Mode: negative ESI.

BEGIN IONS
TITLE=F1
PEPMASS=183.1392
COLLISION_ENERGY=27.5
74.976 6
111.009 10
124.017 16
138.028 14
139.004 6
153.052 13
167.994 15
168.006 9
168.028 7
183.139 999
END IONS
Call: Best ion formula, uncertain: C11H19O2-.

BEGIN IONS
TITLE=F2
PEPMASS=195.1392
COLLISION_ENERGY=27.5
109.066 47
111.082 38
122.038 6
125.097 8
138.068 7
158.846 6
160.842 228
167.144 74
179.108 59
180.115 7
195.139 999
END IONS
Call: The ion is C12H19O2-.

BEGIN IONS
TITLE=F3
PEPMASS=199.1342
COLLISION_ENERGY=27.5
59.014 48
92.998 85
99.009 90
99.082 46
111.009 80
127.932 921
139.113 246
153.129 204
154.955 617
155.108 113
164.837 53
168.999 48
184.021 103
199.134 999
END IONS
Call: The ion is C11H19O3-.

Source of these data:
Source given for the study: Persicaria chinensis
Instrument: Q Exactive
Project: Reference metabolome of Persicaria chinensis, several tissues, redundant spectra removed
